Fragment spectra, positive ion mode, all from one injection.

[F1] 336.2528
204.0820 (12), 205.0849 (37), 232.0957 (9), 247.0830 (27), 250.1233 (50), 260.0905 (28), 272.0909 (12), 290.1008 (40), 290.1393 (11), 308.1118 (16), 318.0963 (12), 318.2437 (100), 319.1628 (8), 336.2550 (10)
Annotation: Precursor loses H2O to 318.2437. Eluted at 588 s.

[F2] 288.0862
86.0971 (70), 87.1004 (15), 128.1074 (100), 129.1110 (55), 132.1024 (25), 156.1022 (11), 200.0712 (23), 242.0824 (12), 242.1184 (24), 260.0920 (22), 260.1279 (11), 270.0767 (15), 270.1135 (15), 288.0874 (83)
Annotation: C15H14NO5+; most likely C15H13NO5 as [M+H]+. No structure assigned. Eluted at 588 s.

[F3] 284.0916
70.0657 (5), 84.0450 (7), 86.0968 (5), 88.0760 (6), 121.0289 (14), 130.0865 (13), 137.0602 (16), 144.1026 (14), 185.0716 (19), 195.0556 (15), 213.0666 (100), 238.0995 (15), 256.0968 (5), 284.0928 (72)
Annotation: Best ion formula, uncertain: C16H14NO4+. This scan alone may not settle the call. Eluted at 588 s.

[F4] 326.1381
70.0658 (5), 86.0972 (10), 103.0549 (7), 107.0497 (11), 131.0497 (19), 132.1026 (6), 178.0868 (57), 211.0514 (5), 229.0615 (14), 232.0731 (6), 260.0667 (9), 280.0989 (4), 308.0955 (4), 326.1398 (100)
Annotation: Best ion formula, uncertain: C19H20NO4+. This scan alone may not settle the call. Eluted at 588 s.
Fragment ions: 326.1398 = C19H20NO4+ precursor; 280.0989 = C17H14NO3+ (C2H6O lost); 178.0868 = C10H12NO2+ (C9H8O2 lost); 131.0497 = C9H7O+ (C10H13NO3 lost); 107.0497 = C7H7O+; 103.0549 = C8H7+; 86.0972 = C5H12N+; 70.0658 = C4H8N+

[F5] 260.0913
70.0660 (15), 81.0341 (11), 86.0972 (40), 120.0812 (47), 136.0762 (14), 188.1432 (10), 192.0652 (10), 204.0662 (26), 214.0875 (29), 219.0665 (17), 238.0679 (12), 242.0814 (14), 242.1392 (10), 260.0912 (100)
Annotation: Precursor loses H2O to 242.0814, CH2O2 to 214.0875. Tentative formulas, best first: C14H14NO4+ (score 0.90, explains 54%). The first would be C14H13NO4 as [M+H]+. Under C14H14NO4+: main product ions: 242.0814 C14H12NO3+, 219.0665 C12H11O4+, 214.0875 C13H12NO2+, 204.0662 C11H10NO3+, 136.0762 C8H10NO+, 120.0812 C8H10N+, 81.0341 C5H5O+, 70.0660 C4H8N+. Eluted at 588 s.

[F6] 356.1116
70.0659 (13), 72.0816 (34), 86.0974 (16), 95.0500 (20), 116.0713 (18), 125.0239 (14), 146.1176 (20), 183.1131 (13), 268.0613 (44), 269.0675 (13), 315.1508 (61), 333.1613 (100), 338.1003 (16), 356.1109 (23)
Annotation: Low-mass fragments fit 125.0239 C6H5O3+, 116.0713 C5H10NO2+, 95.0500 C6H7O+, 72.0816 C4H10N+, 70.0659 C4H8N+. Eluted at 589 s.

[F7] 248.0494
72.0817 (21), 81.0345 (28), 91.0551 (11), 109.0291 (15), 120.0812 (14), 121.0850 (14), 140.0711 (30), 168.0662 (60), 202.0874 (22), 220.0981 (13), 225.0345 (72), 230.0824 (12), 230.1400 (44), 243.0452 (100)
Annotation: Reads as calcium adduct ion (CaC7H16N2O3S+). Eluted at 589 s.

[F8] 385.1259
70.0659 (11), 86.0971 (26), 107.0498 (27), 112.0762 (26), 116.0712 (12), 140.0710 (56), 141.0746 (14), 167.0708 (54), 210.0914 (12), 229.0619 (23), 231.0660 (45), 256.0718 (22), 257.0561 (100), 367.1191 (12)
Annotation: Low-mass fragments fit 140.0710 C7H10NO2+, 116.0712 C5H10NO2+, 112.0762 C6H10NO+, 107.0498 C7H7O+, 86.0971 C5H12N+, 70.0659 C4H8N+. Commonly read as 86.0971 (leucine or isoleucine immonium), though other structures fit. Eluted at 589 s.

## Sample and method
Source given for the study: cereal vinegar sediment (food)
Instrument: Q Exactive HF-X
Extract: 80% methanol
Material: cereal vinegar sediment
Method: positive mode, HSS T3, Q Exactive HF-X
Title: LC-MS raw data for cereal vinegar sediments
